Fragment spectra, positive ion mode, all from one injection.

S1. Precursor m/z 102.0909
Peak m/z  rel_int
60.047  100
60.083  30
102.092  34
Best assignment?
Ion formula probably C5H12NO+. Much of the strong signal is not assigned to this ion. tR 63 s.

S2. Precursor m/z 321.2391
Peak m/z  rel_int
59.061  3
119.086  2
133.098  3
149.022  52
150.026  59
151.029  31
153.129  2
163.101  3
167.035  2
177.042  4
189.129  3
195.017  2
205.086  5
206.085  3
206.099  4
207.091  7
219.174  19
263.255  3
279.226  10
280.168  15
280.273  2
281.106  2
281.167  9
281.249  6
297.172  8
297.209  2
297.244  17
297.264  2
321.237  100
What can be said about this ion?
Precursor loses C2H2O to 279.226. Low-mass fragments fit 59.061 C2H7N2+. tR 69 s.

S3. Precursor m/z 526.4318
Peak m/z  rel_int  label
89.060  5
133.085  13
177.112  6
184.074  4
185.076  2
186.078  2
221.137  2
239.149  1
283.176  2
327.202  49  C14H31O8+
492.344  2
494.353  4
509.406  9  C27H57O8+ loss of NH3
510.358  7
512.363  35
526.433  100  C27H60NO8+ precursor
What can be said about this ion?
Ion C27H60NO8+, likely [M+NH4]+ of C27H56O8; structure open. Likely class: Organooxygen compounds. Confidence 0.87. tR 116 s.

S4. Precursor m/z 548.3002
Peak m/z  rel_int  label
119.086  37  C9H11+
133.065  13  C9H9O+
235.148  4  C18H19+
263.128  20  C15H19O4+
307.119  8  C16H19O6+
397.202  21  C24H29O5+
411.181  12  C24H27O6+
531.274  100  C33H39O6+ loss of NH3
536.371  4
548.299  31  C33H42NO6+ precursor
What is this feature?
Ion C33H42NO6+, likely [M+NH4]+ of C33H38O6; structure open. Confidence 0.90. tR 126 s.

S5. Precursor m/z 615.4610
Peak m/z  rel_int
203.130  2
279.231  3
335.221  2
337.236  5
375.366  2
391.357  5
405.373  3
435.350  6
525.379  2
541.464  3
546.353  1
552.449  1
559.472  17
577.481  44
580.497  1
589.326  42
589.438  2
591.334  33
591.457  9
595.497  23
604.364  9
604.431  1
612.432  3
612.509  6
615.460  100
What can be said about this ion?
Ion formula probably C36H64NaO6+. This ion alone may not settle the call. Much of the strong signal is not assigned to this ion. tR 131 s.

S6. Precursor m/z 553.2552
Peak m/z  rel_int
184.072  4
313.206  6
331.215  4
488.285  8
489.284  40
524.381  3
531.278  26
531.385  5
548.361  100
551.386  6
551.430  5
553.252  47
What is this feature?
Ion formula probably C33H38NaO6+. This ion alone may not settle the call. Much of the strong signal is not assigned to this ion. tR 137 s.

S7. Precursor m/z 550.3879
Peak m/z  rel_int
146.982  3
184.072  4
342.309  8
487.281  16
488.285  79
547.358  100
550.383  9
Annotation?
Ion formula probably C28H57NO7P+. A better scan would help confirm this. tR 138 s.

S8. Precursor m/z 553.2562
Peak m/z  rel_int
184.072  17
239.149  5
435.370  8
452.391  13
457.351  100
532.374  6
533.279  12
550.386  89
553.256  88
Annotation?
Ion formula probably C33H38NaO6+. This ion alone may not settle the call. Much of the strong signal is not assigned to this ion. tR 153 s.

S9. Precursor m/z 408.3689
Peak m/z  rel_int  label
89.060  11
133.086  18
149.024  16
151.096  4
177.111  5
195.122  100  C8H19O5+
391.342  52  C22H47O5+ loss of NH3
408.370  33  C22H50NO5+ precursor
What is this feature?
[M+NH4]+ of C22H46O5; a weak lead is 2-[2-[2-(2-tetradecoxyethoxy)ethoxy]ethoxy]ethanol, CCCCCCCCCCCCCCOCCOCCOCCOCCO or something close to it. Likely class: Organooxygen compounds. Confidence 0.51. tR 155 s.
Possible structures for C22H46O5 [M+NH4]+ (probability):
- 2-[2-[2-(2-tetradecoxyethoxy)ethoxy]ethoxy]ethanol, CCCCCCCCCCCCCCOCCOCCOCCOCCO: 0.51
- something else: 0.49

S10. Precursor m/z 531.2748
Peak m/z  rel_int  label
119.085  61  C9H11+
133.065  13  C9H9O+
195.123  3  C8H19O5+
235.149  3  C18H19+
263.128  8  C15H19O4+
307.118  5  C16H19O6+
391.343  6
397.202  10  C24H29O5+
408.369  5
411.180  6  C24H27O6+
413.325  35
449.359  2
531.276  100  C33H39O6+ precursor
Annotation?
Ion formula probably C33H39O6+. This ion alone may not settle the call. Confidence 0.85. tR 156 s.

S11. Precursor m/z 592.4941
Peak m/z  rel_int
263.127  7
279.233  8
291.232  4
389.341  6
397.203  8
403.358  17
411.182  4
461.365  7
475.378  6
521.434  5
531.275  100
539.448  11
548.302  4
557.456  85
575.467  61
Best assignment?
Precursor loses NH3 to 575.467, H2O + NH3 to 557.456. tR 160 s.

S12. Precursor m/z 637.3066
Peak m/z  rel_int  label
337.025  4
393.087  4  C15H23O8P2+
469.120  2  C21H27O8P2+
508.378  9
525.182  13  C25H35O8P2+
581.243  47  C29H43O8P2+ loss of C4H8
637.306  100  C33H51O8P2+ precursor
Identity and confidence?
Ion formula probably C33H51O8P2+. This ion alone may not settle the call. Confidence 0.76. tR 161 s.

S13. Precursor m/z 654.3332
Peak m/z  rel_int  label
337.025  7
393.087  8  C15H23O8P2+
469.119  6  C21H27O8P2+
525.181  25  C25H35O8P2+
581.243  80  C29H43O8P2+ loss of C4H11N
635.278  3
637.306  100  C33H51O8P2+ loss of NH3
638.959  5
654.332  25  C33H54NO8P2+ precursor
Best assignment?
Tentatively CC(C)(C)c1ccc(OP2(=O)OCC3(CO2)COP(=O)(Oc2ccc(C(C)(C)C)cc2C(C)(C)C)OC3)c(C(C)(C)C)c1 (C33H50O8P2, [M+NH4]+). Confidence 0.63. tR 161 s.
Possible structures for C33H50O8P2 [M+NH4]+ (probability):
- CC(C)(C)c1ccc(OP2(=O)OCC3(CO2)COP(=O)(Oc2ccc(C(C)(C)C)cc2C(C)(C)C)OC3)c(C(C)(C)C)c1: 0.63
- something else: 0.37

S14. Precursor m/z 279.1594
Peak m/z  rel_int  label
121.029  7  C7H5O2+
149.023  100  C8H5O3+
205.086  17  C12H13O3+ loss of C4H10O
279.160  11  C16H23O4+ precursor
Which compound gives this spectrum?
[M+H]+ of C16H22O4; a weak lead is Dibutyl phthalate, CCCCOC(=O)c1ccccc1C(=O)OCCCC or something close to it. Likely class: Benzene and substituted derivatives. Confidence 0.52. tR 179 s.
Possible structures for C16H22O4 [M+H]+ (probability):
- Dibutyl phthalate, CCCCOC(=O)c1ccccc1C(=O)OCCCC: 0.34
- Octyl hydrogen phthalate, CCCCCCCCOC(=O)c1ccccc1C(=O)O: 0.09
- Butyl isobutyl phthalate, CCCCOC(=O)c1ccccc1C(=O)OCC(C)C: 0.08
- Diisobutyl phthalate, CC(C)COC(=O)c1ccccc1C(=O)OCC(C)C: 0.06
- something else: 0.43

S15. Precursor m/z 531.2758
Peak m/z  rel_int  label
119.086  96  C9H11+
133.065  21  C9H9O+
235.145  4
263.127  10  C15H19O4+
301.140  23  C18H21O4+
307.118  4  C16H19O6+
383.329  17
397.202  11  C24H29O5+
411.181  7  C24H27O6+
444.380  6
493.416  5
510.444  7
531.275  100  C33H39O6+ precursor
What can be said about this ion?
Ion formula probably C33H39O6+. This ion alone may not settle the call. Confidence 0.88. tR 182 s.

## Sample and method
Sample metadata: method: QTOF positive mode; run type: pooled QC
Project: Metabolomics Workbench ST000681 - GNPS - Retinal tissue knockout to study efflux of cholesterol (AGCA1/G1 double KO - TY and LysM cre)
Tags: Metabolomics Workbench, ST000681, MS analysis
